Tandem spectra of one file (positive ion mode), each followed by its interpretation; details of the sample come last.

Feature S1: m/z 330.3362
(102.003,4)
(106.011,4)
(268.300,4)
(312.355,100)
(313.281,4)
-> Best ion formula, uncertain: C20H44NO2+. Much of the strong signal is not assigned to this ion. The spectrum may be mixed. Observed at 60.7 min. Collision energy 35.

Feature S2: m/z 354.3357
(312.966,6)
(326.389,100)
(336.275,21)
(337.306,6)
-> Best ion formula, uncertain: C22H44NO2+. Much of the strong signal is not assigned to this ion. Observed at 65.5 min. Collision energy 35.

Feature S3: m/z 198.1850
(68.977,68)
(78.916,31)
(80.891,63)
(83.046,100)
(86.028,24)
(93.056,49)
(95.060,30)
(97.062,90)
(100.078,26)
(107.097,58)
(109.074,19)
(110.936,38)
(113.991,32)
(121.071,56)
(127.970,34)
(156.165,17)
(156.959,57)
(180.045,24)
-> Best ion formula, uncertain: C12H24NO+. Much of the strong signal is not assigned to this ion. The spectrum may be mixed. Observed at 60.2 min. Collision energy 35.

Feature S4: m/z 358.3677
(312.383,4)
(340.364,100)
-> Best ion formula, uncertain: C22H48NO2+. Much of the strong signal is not assigned to this ion. Observed at 64.3 min. Collision energy 35.

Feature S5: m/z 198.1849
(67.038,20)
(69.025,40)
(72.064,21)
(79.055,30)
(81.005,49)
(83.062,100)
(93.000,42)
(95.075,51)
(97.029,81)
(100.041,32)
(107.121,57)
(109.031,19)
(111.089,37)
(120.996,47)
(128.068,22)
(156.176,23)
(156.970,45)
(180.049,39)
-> Losses from the precursor: C3H9NO2 to 107.121. Formula: undetermined. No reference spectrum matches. Observed at 63.2 min. Collision energy 35.

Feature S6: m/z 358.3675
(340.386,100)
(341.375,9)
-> Best ion formula, uncertain: C22H48NO2+. Much of the strong signal is not assigned to this ion. Observed at 65.5 min. Collision energy 35.

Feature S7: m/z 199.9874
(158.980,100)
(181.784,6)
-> Likely inorganic or metal-containing ion. This scan alone may not settle the call. Observed at 60.0 min. Collision energy 35.

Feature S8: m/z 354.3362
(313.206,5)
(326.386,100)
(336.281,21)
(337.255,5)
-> Best ion formula, uncertain: C22H44NO2+. Much of the strong signal is not assigned to this ion. Observed at 63.5 min. Collision energy 35.

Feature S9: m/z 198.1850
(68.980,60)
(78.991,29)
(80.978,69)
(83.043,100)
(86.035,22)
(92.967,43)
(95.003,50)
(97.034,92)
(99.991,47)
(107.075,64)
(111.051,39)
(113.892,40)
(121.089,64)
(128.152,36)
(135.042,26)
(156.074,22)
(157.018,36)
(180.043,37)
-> Best ion formula, uncertain: C12H24NO+. Much of the strong signal is not assigned to this ion. The spectrum may be mixed. Observed at 61.9 min. Collision energy 35.

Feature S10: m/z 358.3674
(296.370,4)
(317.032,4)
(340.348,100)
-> Best ion formula, uncertain: C22H48NO2+. Much of the strong signal is not assigned to this ion. Observed at 61.2 min. Collision energy 35.

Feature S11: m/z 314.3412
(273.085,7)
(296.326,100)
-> Best ion formula, uncertain: C20H44NO+. Observed at 63.8 min. Collision energy 35.

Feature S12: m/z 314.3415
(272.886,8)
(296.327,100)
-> Best ion formula, uncertain: C20H44NO+. Observed at 65.1 min. Collision energy 35.

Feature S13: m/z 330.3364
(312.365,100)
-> Best ion formula, uncertain: C20H44NO2+. Much of the strong signal is not assigned to this ion. Observed at 64.7 min. Collision energy 35.

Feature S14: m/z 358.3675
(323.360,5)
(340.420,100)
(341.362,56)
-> Best ion formula, uncertain: C22H48NO2+. Much of the strong signal is not assigned to this ion. Observed at 60.5 min. Collision energy 35.

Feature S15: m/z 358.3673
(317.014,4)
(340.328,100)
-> Best ion formula, uncertain: C22H48NO2+. Much of the strong signal is not assigned to this ion. Observed at 62.5 min. Collision energy 35.

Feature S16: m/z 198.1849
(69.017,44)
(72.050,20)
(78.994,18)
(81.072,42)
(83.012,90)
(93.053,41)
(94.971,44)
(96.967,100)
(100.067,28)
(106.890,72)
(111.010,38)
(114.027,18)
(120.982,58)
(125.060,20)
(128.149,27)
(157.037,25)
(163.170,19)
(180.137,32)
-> Best ion formula, uncertain: C12H24NO+. Much of the strong signal is not assigned to this ion. Observed at 64.6 min. Collision energy 35.

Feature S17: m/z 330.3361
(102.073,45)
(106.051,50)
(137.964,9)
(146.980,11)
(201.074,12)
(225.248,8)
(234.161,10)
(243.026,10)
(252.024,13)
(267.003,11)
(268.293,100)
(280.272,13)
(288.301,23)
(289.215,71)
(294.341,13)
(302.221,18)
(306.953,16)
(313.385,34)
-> Best ion formula, uncertain: C20H44NO2+. Much of the strong signal is not assigned to this ion. Observed at 61.9 min. Collision energy 35.

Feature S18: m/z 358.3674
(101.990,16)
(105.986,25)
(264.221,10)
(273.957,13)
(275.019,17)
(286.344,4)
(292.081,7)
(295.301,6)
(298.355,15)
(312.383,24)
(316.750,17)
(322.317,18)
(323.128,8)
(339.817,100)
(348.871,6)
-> Best ion formula, uncertain: C22H48NO2+. This scan alone may not settle the call. Much of the strong signal is not assigned to this ion. Observed at 64.7 min. Collision energy 35.

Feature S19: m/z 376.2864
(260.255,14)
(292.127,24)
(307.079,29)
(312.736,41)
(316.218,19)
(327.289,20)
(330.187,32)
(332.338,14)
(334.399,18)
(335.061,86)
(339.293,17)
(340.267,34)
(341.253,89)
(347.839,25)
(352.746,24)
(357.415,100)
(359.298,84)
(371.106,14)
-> Losses from the precursor: 2 H2O to 340.267. Formula: undetermined. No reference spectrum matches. The spectrum may be mixed. Observed at 65.2 min. Collision energy 35.

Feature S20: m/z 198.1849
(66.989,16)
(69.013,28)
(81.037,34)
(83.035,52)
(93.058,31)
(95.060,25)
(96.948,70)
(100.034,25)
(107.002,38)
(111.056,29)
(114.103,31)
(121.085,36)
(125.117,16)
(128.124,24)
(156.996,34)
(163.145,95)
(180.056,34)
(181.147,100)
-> Best ion formula, uncertain: C12H24NO+. Much of the strong signal is not assigned to this ion. Observed at 62.4 min. Collision energy 35.

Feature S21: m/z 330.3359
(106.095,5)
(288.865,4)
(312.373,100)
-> Best ion formula, uncertain: C20H44NO2+. Much of the strong signal is not assigned to this ion. Observed at 63.1 min. Collision energy 35.

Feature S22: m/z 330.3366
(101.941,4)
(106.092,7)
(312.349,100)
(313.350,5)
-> Best ion formula, uncertain: C20H44NO2+. Much of the strong signal is not assigned to this ion. Observed at 61.2 min. Collision energy 35.

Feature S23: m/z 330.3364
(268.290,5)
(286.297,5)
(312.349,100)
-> Best ion formula, uncertain: C20H44NO2+. This scan alone may not settle the call. Much of the strong signal is not assigned to this ion. Observed at 59.7 min. Collision energy 35.

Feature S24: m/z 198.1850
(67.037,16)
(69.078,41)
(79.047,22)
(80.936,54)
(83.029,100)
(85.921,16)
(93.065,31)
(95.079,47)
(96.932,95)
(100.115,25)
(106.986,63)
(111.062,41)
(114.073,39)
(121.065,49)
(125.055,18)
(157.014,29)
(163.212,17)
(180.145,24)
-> Best ion formula, uncertain: C12H24NO+. Much of the strong signal is not assigned to this ion. The spectrum may be mixed. Observed at 64.1 min. Collision energy 35.

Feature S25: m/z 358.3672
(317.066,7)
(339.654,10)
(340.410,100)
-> Best ion formula, uncertain: C22H48NO2+. This scan alone may not settle the call. Much of the strong signal is not assigned to this ion. Observed at 62.1 min. Collision energy 35.

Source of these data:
Mass spectrometer: LTQ-FT (Thermo Fisher Scientific)
Sample metadata: a blank or control run
Title: LC-MS analysis of parsley
Accession: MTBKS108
